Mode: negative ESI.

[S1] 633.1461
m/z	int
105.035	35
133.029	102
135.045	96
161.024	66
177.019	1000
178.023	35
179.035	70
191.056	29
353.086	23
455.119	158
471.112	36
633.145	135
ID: Ion C29H29O16-, likely [M-H]- of C29H30O16; structure open. Collision energy 27.5.
Peaks:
- m/z 133.029 C8H5O2-
- m/z 135.045 C8H7O2-
- m/z 161.024 C9H5O3-
- m/z 177.019 C9H5O4-
- m/z 179.035 C9H7O4-
- m/z 455.119 C20H23O12-
- m/z 633.145 precursor

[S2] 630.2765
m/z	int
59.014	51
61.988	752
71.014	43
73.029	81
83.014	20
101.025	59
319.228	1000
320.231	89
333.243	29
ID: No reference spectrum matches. No formula scored well. By mass alone: 101.025 C4H5O3-, 73.029 C3H5O2-, 59.014 C2H3O2-. Collision energy 27.5.

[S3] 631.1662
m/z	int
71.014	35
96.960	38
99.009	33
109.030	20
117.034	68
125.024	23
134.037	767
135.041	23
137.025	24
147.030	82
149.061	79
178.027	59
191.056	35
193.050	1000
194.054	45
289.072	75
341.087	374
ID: Ion C30H31O15-, likely [M-H]- of C30H32O15; structure open. Collision energy 27.5.
Peaks:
- m/z 117.034 C8H5O-
- m/z 134.037 C8H6O2-•
- m/z 147.030 C5H7O5-
- m/z 149.061 C9H9O2-
- m/z 193.050 C10H9O4-
- m/z 289.072 C15H13O6-

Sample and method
Source given for the study: Coffea arabica
Acquired on: Q Exactive
Dataset: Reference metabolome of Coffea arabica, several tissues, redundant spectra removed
